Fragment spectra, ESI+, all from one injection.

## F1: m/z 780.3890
  [127.086,145] C6H11N2O+
  [155.081,179] C7H11N2O2+
  [260.125,67] C10H18N3O5+
  [268.130,84] C12H18N3O4+
  [325.152,75]
  [424.217,61] C14H30N7O8+
  [456.246,182]
  [521.273,236]
  [522.275,71]
  [578.294,153]
  [579.294,57] C29H43N2O10+
  [626.313,161] C27H44N7O10+
  [723.366,82] C32H51N8O11+
  [780.388,1000] C34H54N9O12+ precursor
Assignment: Ion C34H54N9O12+, likely [M+H]+ of C34H53N9O12; structure open. Confidence 0.79. RT 2.2 min.
Chance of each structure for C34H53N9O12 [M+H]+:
- 19% CC(C)C(NC(=O)C1CCCN1C(=O)CNC(=O)C1CC(O)CN1C(=O)C1CCCN1C(=O)CN)C(=O)NCC(=O)N1CCCC1C(=O)NC(CO)C(=O)O (in silico)
- 81% not listed

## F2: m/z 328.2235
  [70.066,194] C4H8N+
  [72.081,259] C4H10N+
  [86.097,1000] C5H12N+
  [110.071,147] C5H8N3+
  [116.071,876] C5H10NO2+
  [117.075,51]
  [120.081,135] C8H10N+
  [129.103,64]
  [136.076,53] C8H10NO+
  [185.165,872] C10H21N2O+
  [186.167,102]
  [211.108,99] C10H15N2O3+
  [213.160,62] C11H21N2O2+
  [229.153,71]
Assignment: Tentatively Leu-Val-Pro, CC(C)CC(N)C(=O)NC(C(=O)N1CCCC1C(=O)O)C(C)C or a related isomer (C16H29N3O4, [M+H]+). Likely class: Carboxylic acids and derivatives. Confidence 0.52. RT 2.2 min.
Chance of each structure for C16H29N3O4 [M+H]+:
- 10% Ile-Val-Pro, CCC(C)C(N)C(=O)NC(C(=O)N1CCCC1C(=O)O)C(C)C
- 8% Val-Ile-Pro, CCC(C)C(NC(=O)C(N)C(C)C)C(=O)N1CCCC1C(=O)O
- 6% Leu-Val-Pro, CC(C)CC(N)C(=O)NC(C(=O)N1CCCC1C(=O)O)C(C)C
- 4% Val-Leu-Pro, CC(C)CC(NC(=O)C(N)C(C)C)C(=O)N1CCCC1C(=O)O
- 72% not listed

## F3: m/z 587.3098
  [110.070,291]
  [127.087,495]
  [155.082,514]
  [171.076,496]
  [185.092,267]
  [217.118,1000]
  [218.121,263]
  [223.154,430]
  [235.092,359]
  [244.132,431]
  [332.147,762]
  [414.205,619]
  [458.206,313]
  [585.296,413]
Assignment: By mass alone: 155.082 C7H11N2O2+, 127.087 C6H11N2O+. No formula scored well. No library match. RT 2.1 min.

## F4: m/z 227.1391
  [70.066,129] C4H8N+
  [86.060,553] C4H8NO+
  [86.097,169] C5H12N+
  [114.055,442] C5H8NO2+
  [114.091,240] C6H12NO+
  [125.070,163]
  [136.111,239]
  [143.076,171]
  [153.137,181]
  [170.069,428] C7H10N2O3+•
  [181.134,113] C10H17N2O+
  [182.116,109]
  [199.143,304]
  [227.139,1000] C11H19N2O3+ precursor
Assignment: Tentatively cyclo(L-Leu-L-4-Hyp), CC(C)CC1NC(=O)C2CC(O)CN2C1=O or a related isomer (C11H18N2O3, [M+H]+). Likely class: Carboxylic acids and derivatives. Confidence 0.57. RT 1.9 min.
Chance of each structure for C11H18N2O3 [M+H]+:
- 15% cyclo(L-Leu-L-4-Hyp), CC(C)CC1NC(=O)C2CC(O)CN2C1=O
- 15% CC(C)CC1NC(=O)C2C(O)CCN2C1=O
- 5% CCC(C)C1NC(=O)C2CC(O)CN2C1=O
- 5% CCC(C)C1NC(=O)C2C(O)CCN2C1=O
- 4% cyclo(2-Hydroxy-Pro-Leu), CC(C)CC1NC(=O)C2(O)CCCN2C1=O
- 56% not listed

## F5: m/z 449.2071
  [86.097,182] C5H12N+
  [104.053,442] C4H10NS+
  [116.071,531] C5H10NO2+
  [130.087,620] C6H12NO2+
  [141.066,234] C6H9N2O2+
  [157.097,276] C7H13N2O2+
  [175.108,775] C7H15N2O3+
  [176.112,102]
  [185.092,1000] C8H13N2O3+
  [186.095,140]
  [203.104,689]
  [205.100,95] C8H17N2O2S+
  [227.138,377] C11H19N2O3+
  [247.112,361] C10H19N2O3S+
Assignment: Tentatively CSCCC(NC(=O)C(NC(=O)C(N)C(C)O)C(C)O)C(=O)N1CCCC1C(=O)O or a related isomer (C18H32N4O7S, [M+H]+). Confidence 0.58. RT 2.0 min.
Chance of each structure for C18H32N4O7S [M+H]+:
- 58% CSCCC(NC(=O)C(NC(=O)C(N)C(C)O)C(C)O)C(=O)N1CCCC1C(=O)O
- 42% not listed

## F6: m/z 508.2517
  [70.066,132]
  [86.097,129] C5H12N+
  [110.071,1000] C5H8N3+
  [111.075,90]
  [127.087,114] C6H11N2O+
  [129.103,171]
  [155.082,139] C7H11N2O2+
  [156.076,95]
  [171.076,105] C7H11N2O3+
  [209.102,123] C8H17O6+
  [227.115,518] C9H15N4O3+
  [391.209,268] C18H27N6O4+
  [419.205,171] C19H27N6O5+
  [508.253,421] C22H34N7O7+ precursor
Assignment: Ion C22H34N7O7+, likely [M+H]+ of C22H33N7O7; structure open. This scan alone may not settle the call. Confidence 0.82. RT 2.3 min.

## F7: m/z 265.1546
  [70.066,259] C4H8N+
  [72.081,167] C4H10N+
  [79.023,124]
  [84.080,113] C5H10N+
  [86.096,138] C5H12N+
  [98.058,58]
  [103.054,108] C8H7+
  [116.070,120] C5H10NO2+
  [120.081,1000] C8H10N+
  [121.082,61]
  [129.102,108]
  [166.084,98]
  [185.131,97]
  [244.169,66]
Assignment: Ion C14H21N2O3+, likely [M+H]+ of C14H20N2O3; structure open. Likely class: Carboxylic acids and derivatives. Confidence 0.74. RT 2.1 min.
Chance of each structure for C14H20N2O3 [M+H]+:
- 31% Valylphenylalanine, CC(C)C(N)C(=O)NC(Cc1ccccc1)C(=O)O
- 6% Phenylalanylvaline, CC(C)C(NC(=O)C(N)Cc1ccccc1)C(=O)O
- 63% not listed

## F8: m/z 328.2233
  [70.066,206] C4H8N+
  [72.081,340] C4H10N+
  [84.081,69] C5H10N+
  [86.097,917] C5H12N+
  [110.072,188] C5H8N3+
  [116.071,1000] C5H10NO2+
  [120.081,259] C8H10N+
  [129.102,94]
  [136.076,67] C8H10NO+
  [185.165,730] C10H21N2O+
  [186.168,84]
  [211.110,70]
  [213.161,72]
  [229.155,70] C11H21N2O3+
Assignment: Tentatively Leu-Val-Pro, CC(C)CC(N)C(=O)NC(C(=O)N1CCCC1C(=O)O)C(C)C or a related isomer (C16H29N3O4, [M+H]+). Likely class: Carboxylic acids and derivatives. Confidence 0.52. RT 2.3 min.
Chance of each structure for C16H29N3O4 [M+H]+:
- 10% Ile-Val-Pro, CCC(C)C(N)C(=O)NC(C(=O)N1CCCC1C(=O)O)C(C)C
- 8% Val-Ile-Pro, CCC(C)C(NC(=O)C(N)C(C)C)C(=O)N1CCCC1C(=O)O
- 6% Leu-Val-Pro, CC(C)CC(N)C(=O)NC(C(=O)N1CCCC1C(=O)O)C(C)C
- 4% Val-Leu-Pro, CC(C)CC(NC(=O)C(N)C(C)C)C(=O)N1CCCC1C(=O)O
- 72% not listed

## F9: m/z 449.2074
  [104.053,589] C4H10NS+
  [116.071,501] C5H10NO2+
  [129.101,113]
  [130.086,520] C6H12NO2+
  [141.067,228] C6H9N2O2+
  [157.098,267] C7H13N2O2+
  [159.078,106]
  [175.108,665] C7H15N2O3+
  [185.092,1000] C8H13N2O3+
  [203.103,399] C8H15N2O4+
  [205.102,92] C16H13+
  [227.139,174] C11H19N2O3+
  [247.111,304] C10H19N2O3S+
  [316.134,130] C15H24O5S+•
Assignment: Tentatively CSCCC(NC(=O)C(NC(=O)C(N)C(C)O)C(C)O)C(=O)N1CCCC1C(=O)O or a related isomer (C18H32N4O7S, [M+H]+). Likely class: Carboxylic acids and derivatives. Confidence 0.58. RT 2.0 min.
Chance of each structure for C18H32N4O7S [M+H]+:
- 58% CSCCC(NC(=O)C(NC(=O)C(N)C(C)O)C(C)O)C(=O)N1CCCC1C(=O)O
- 42% not listed

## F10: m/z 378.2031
  [70.066,71] C4H8N+
  [72.081,47] C4H10N+
  [84.045,28]
  [110.071,82] C5H8N3+
  [116.071,193] C5H10NO2+
  [119.050,66] C8H7O+
  [120.083,32]
  [136.076,1000] C8H10NO+
  [137.078,72]
  [156.078,27]
  [215.139,35]
  [221.104,66]
  [235.145,205] C13H19N2O2+
  [236.148,30]
Assignment: Likely Tyr-Val-Pro, CC(C)C(NC(=O)C(N)Cc1ccc(O)cc1)C(=O)N1CCCC1C(=O)O or a close isomer (C19H27N3O5, [M+H]+). Confidence 0.77. RT 2.0 min.
Chance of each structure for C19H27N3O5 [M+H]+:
- 77% Tyr-Val-Pro, CC(C)C(NC(=O)C(N)Cc1ccc(O)cc1)C(=O)N1CCCC1C(=O)O
- 23% not listed

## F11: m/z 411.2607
  [70.066,180] C4H8N+
  [72.081,58] C4H10N+
  [84.081,28]
  [86.097,39]
  [110.073,30]
  [116.071,180] C5H10NO2+
  [120.080,30]
  [129.104,42]
  [171.149,113] C9H19N2O+
  [199.146,33]
  [213.124,1000] C10H17N2O3+
  [214.127,151]
  [227.140,35]
  [229.153,32]
Assignment: Likely CC(C)C(N)C(=O)NC(C(=O)N1CCCC1C(=O)N1CCCC1C(=O)O)C(C)C or a close isomer (C20H34N4O5, [M+H]+). Likely class: Polypeptides. Confidence 0.74. RT 2.1 min.
Chance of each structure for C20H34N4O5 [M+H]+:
- 74% CC(C)C(N)C(=O)NC(C(=O)N1CCCC1C(=O)N1CCCC1C(=O)O)C(C)C
- 26% not listed

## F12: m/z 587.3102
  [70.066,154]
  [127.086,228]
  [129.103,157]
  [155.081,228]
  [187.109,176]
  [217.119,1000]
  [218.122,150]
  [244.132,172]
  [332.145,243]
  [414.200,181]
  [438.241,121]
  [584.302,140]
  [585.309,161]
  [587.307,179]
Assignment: No formula scored well. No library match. RT 2.1 min.

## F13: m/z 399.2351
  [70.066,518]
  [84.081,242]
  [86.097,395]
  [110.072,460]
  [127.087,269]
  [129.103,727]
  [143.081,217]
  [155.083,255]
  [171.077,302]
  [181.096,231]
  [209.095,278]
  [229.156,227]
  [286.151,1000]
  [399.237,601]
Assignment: By mass alone: 171.077 C7H11N2O3+, 127.087 C6H11N2O+, 110.072 C5H8N3+, 86.097 C5H12N+, 84.081 C5H10N+, 70.066 C4H8N+. Possible markers: 110.072 (histidine immonium), 86.097 (leucine or isoleucine immonium), 84.081 (lysine or pipecolate immonium). No formula scored well. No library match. RT 2.2 min.

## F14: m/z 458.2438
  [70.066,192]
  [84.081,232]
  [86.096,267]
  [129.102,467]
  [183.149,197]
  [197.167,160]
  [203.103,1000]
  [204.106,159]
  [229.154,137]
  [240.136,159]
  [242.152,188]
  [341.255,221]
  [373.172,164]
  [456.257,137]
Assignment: By mass alone: 86.096 C5H12N+. Possible markers: 86.096 (leucine or isoleucine immonium). No formula scored well. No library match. RT 2.0 min.

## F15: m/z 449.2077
  [70.065,148] C4H8N+
  [86.096,235] C5H12N+
  [104.053,754] C4H10NS+
  [116.071,736] C5H10NO2+
  [130.086,678] C6H12NO2+
  [141.065,318]
  [157.097,339] C7H13N2O2+
  [159.077,153] C6H11N2O3+
  [175.108,589] C7H15N2O3+
  [185.092,1000] C8H13N2O3+
  [186.098,155]
  [203.103,458] C8H15N2O4+
  [205.101,173]
  [247.113,346]
Assignment: Tentatively CSCCC(NC(=O)C(NC(=O)C(N)C(C)O)C(C)O)C(=O)N1CCCC1C(=O)O or a related isomer (C18H32N4O7S, [M+H]+). Likely class: Carboxylic acids and derivatives. Confidence 0.57. RT 1.9 min.
Chance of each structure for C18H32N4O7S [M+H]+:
- 57% CSCCC(NC(=O)C(NC(=O)C(N)C(C)O)C(C)O)C(=O)N1CCCC1C(=O)O
- 43% not listed

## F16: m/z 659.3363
  [129.104,342]
  [171.114,490] C8H15N2O2+
  [243.110,914]
  [258.109,558]
  [259.092,416] C8H13N5O5+•
  [270.183,481]
  [271.142,351] C12H15N8+
  [276.120,552]
  [314.100,325]
  [355.123,544]
  [373.135,626] C14H21N4O8+
  [384.227,444] C20H28N6O2+•
  [390.163,787] C14H24N5O8+
  [659.335,1000] C27H47N8O11+ precursor
Assignment: Ion C27H47N8O11+, likely [M+H]+ of C27H46N8O11; structure open. Confidence 0.86. RT 2.1 min.
Chance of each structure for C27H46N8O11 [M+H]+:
- 16% CCC(C)C(N)C(=O)NCC(=O)NC(C(=O)NC(CC(N)=O)C(=O)NC(CCC(N)=O)C(=O)NC(CCC(=O)O)C(=O)O)C(C)C (in silico)
- 84% not listed

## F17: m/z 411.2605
  [70.066,139] C4H8N+
  [72.082,62]
  [84.082,32]
  [86.096,29]
  [110.071,38]
  [116.071,167] C5H10NO2+
  [120.081,26]
  [129.102,63]
  [136.077,37]
  [155.081,32]
  [171.150,107] C9H19N2O+
  [199.143,41]
  [213.124,1000] C10H17N2O3+
  [214.127,117]
Assignment: Tentatively CC(C)C(N)C(=O)NC(C(=O)N1CCCC1C(=O)N1CCCC1C(=O)O)C(C)C or a related isomer (C20H34N4O5, [M+H]+). Likely class: Polypeptides. This scan alone may not settle the call. Confidence 0.58. RT 2.2 min.
Chance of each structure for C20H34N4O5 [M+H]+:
- 58% CC(C)C(N)C(=O)NC(C(=O)N1CCCC1C(=O)N1CCCC1C(=O)O)C(C)C
- 42% not listed

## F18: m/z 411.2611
  [70.066,182] C4H8N+
  [72.082,35]
  [84.081,48] C5H10N+
  [86.097,53] C5H12N+
  [110.072,93] C5H8N3+
  [116.070,221] C5H10NO2+
  [127.086,51] C6H11N2O+
  [129.102,93]
  [136.076,42] C8H10NO+
  [155.082,34]
  [171.150,120] C9H19N2O+
  [187.108,33]
  [213.123,1000] C10H17N2O3+
  [214.126,133]
Assignment: Likely CC(C)C(N)C(=O)NC(C(=O)N1CCCC1C(=O)N1CCCC1C(=O)O)C(C)C or a close isomer (C20H34N4O5, [M+H]+). Likely class: Polypeptides. Confidence 0.72. RT 2.2 min.
Chance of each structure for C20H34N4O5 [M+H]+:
- 72% CC(C)C(N)C(=O)NC(C(=O)N1CCCC1C(=O)N1CCCC1C(=O)O)C(C)C
- 28% not listed

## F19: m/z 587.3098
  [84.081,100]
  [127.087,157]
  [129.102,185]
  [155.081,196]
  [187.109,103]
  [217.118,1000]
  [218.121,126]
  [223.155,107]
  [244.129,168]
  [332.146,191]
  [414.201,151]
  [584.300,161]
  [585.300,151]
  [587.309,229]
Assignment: By mass alone: 155.081 C7H11N2O2+, 127.087 C6H11N2O+, 84.081 C5H10N+. No formula scored well. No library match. RT 2.1 min.

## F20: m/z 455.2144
  [70.066,235] C4H8N+
  [84.044,74] C4H6NO+
  [102.056,43] C4H8NO2+
  [127.087,198] C6H11N2O+
  [129.103,79]
  [155.081,114] C7H11N2O2+
  [167.082,81] C8H11N2O2+
  [169.134,126] C9H17N2O+
  [171.076,62] C7H11N2O3+
  [195.076,83] C9H11N2O3+
  [213.088,67] C9H13N2O4+
  [215.139,1000] C10H19N2O3+
  [216.143,154]
  [302.172,45] C13H24N3O5+
Assignment: Tentative composition C20H31N4O8+. Confidence 0.55. RT 2.3 min.
Chance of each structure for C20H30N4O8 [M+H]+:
- 11% CC(C)C(NC(=O)C1CCCN1C(=O)C(CCC(=O)O)NC(=O)C1CCC(=O)N1)C(=O)O (in silico)
- 89% not listed

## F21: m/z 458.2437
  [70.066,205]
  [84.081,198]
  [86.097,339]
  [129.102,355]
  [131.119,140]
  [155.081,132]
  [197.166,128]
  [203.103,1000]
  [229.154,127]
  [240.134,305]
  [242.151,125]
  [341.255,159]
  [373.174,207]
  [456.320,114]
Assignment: By mass alone: 84.081 C5H10N+. Possible markers: 84.081 (lysine or pipecolate immonium). No formula scored well. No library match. RT 2.0 min.

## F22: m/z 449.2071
  [70.066,91] C4H8N+
  [86.097,105] C5H12N+
  [104.053,372] C4H10NS+
  [112.077,95] C6H10NO+
  [116.071,572] C5H10NO2+
  [117.072,95]
  [129.101,126]
  [130.086,602] C6H12NO2+
  [141.065,149] C6H9N2O2+
  [157.097,268] C7H13N2O2+
  [175.108,842] C7H15N2O3+
  [185.092,1000] C8H13N2O3+
  [203.102,635] C8H15N2O4+
  [247.112,311] C10H19N2O3S+
Assignment: Tentatively CSCCC(NC(=O)C(NC(=O)C(N)C(C)O)C(C)O)C(=O)N1CCCC1C(=O)O or a related isomer (C18H32N4O7S, [M+H]+). Likely class: Carboxylic acids and derivatives. Confidence 0.58. RT 1.9 min.
Chance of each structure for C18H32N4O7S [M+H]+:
- 58% CSCCC(NC(=O)C(NC(=O)C(N)C(C)O)C(C)O)C(=O)N1CCCC1C(=O)O
- 42% not listed

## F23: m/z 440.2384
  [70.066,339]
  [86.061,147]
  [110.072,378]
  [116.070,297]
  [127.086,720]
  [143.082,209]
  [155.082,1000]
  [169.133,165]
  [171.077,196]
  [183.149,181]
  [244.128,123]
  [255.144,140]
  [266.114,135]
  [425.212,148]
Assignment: By mass alone: 171.077 C7H11N2O3+, 169.133 C9H17N2O+, 155.082 C7H11N2O2+, 143.082 C6H11N2O2+, 127.086 C6H11N2O+, 110.072 C5H8N3+, 70.066 C4H8N+. Possible markers: 110.072 (histidine immonium), 70.066 (proline immonium). No formula scored well. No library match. RT 1.9 min.

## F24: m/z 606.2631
  [86.098,347]
  [127.086,429] C6H11N2O+
  [129.102,321]
  [143.081,306] C6H11N2O2+
  [155.081,467] C7H11N2O2+
  [171.078,607] C7H11N2O3+
  [203.103,1000] C8H15N2O4+
  [217.083,630] C8H13N2O5+
  [231.097,706] C9H15N2O5+
  [243.132,408] C9H17N5O3+•
  [244.129,921] C10H18N3O4+
  [245.078,690]
  [346.124,718] C13H20N3O8+
  [454.230,494]
Assignment: Ion C24H40N5O13+, likely [M+H]+ of C24H39N5O13; structure open. This scan alone may not settle the call. Confidence 0.89. RT 2.2 min.

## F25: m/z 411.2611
  [70.066,169]
  [72.081,60] C4H10N+
  [86.098,23]
  [110.071,35]
  [116.071,152] C5H10NO2+
  [129.104,41]
  [171.075,27]
  [171.149,118] C9H19N2O+
  [199.142,35]
  [213.124,1000] C10H17N2O3+
  [214.127,114]
  [227.138,99] C11H19N2O3+
  [229.155,34]
  [245.115,28]
Assignment: Likely CC(C)C(N)C(=O)NC(C(=O)N1CCCC1C(=O)N1CCCC1C(=O)O)C(C)C or a close isomer (C20H34N4O5, [M+H]+). Likely class: Polypeptides. Confidence 0.73. RT 2.1 min.
Chance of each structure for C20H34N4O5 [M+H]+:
- 73% CC(C)C(N)C(=O)NC(C(=O)N1CCCC1C(=O)N1CCCC1C(=O)O)C(C)C
- 27% not listed

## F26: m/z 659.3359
  [132.076,297] C4H10N3O2+
  [171.114,297]
  [243.109,638]
  [258.108,408] C10H16N3O5+
  [259.093,338]
  [276.121,330] C11H14N7O2+
  [339.202,247] C15H31O8+
  [355.123,265]
  [356.111,274] C15H14N7O4+
  [373.135,625] C14H21N4O8+
  [384.226,406] C19H32N2O6+•
  [390.163,536] C14H24N5O8+
  [642.312,274]
  [659.335,1000] C27H47N8O11+ precursor
Assignment: Ion C27H47N8O11+, likely [M+H]+ of C27H46N8O11; structure open. Confidence 0.87. RT 2.0 min.
Chance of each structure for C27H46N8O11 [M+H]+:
- 16% CCC(C)C(N)C(=O)NCC(=O)NC(C(=O)NC(CC(N)=O)C(=O)NC(CCC(N)=O)C(=O)NC(CCC(=O)O)C(=O)O)C(C)C (in silico)
- 84% not listed

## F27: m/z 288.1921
  [69.070,69] C5H9+
  [70.066,32]
  [72.081,233] C4H10N+
  [86.097,1000] C5H12N+
  [87.100,75]
  [110.072,33]
  [116.071,21]
  [118.086,208] C5H12NO2+
  [129.102,529]
  [130.105,37]
  [143.118,80] C7H15N2O+
  [157.098,33]
  [171.113,21]
  [175.108,148] C7H15N2O3+
Assignment: Tentatively Ile-Gly-Val, CCC(C)C(N)C(=O)NCC(=O)NC(C(=O)O)C(C)C or a related isomer (C13H25N3O4, [M+H]+). Confidence 0.56. RT 2.3 min.
Chance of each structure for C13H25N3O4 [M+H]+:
- 56% Ile-Gly-Val, CCC(C)C(N)C(=O)NCC(=O)NC(C(=O)O)C(C)C
- 6% Leu-Gly-Val, CC(C)CC(N)C(=O)NCC(=O)NC(C(=O)O)C(C)C
- 38% not listed

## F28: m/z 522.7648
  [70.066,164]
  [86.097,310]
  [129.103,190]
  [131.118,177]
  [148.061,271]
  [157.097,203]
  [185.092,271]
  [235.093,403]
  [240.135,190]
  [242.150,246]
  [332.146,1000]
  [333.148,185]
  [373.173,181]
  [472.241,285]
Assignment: By mass alone: 157.097 C7H13N2O2+, 148.061 C5H10NO4+, 131.118 C6H15N2O+, 86.097 C5H12N+. Possible markers: 86.097 (leucine or isoleucine immonium). No formula scored well. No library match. RT 2.3 min.

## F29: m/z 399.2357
  [84.045,104] C4H6NO+
  [112.087,113] C5H10N3+
  [115.086,112] C5H11N2O+
  [129.066,84] C5H9N2O2+
  [181.097,165] C9H13N2O2+
  [209.093,315] C10H13N2O3+
  [227.103,84] C10H15N2O4+
  [240.145,96] C10H18N5O2+
  [251.114,128] C11H15N4O3+
  [268.141,122] C11H18N5O3+
  [271.177,103] C12H23N4O3+
  [286.151,1000] C11H20N5O4+
  [287.155,141]
  [399.236,652] C17H31N6O5+ precursor
Assignment: Ion C17H31N6O5+, likely [M+H]+ of C17H30N6O5; structure open. Confidence 0.78. RT 2.2 min.

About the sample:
Species: Akkermansia muciniphila
Acquired on: impact HD
Preparation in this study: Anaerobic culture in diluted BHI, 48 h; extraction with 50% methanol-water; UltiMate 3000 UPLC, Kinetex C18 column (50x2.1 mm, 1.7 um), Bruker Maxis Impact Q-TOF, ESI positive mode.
This injection: medium: diluted BHI; setting: anaerobic; treatment: reference chemical compound mix; strain: ATCC BAA-835; extract: methanol-water (1:1); time: 48 h; material: bacterial culture
Title: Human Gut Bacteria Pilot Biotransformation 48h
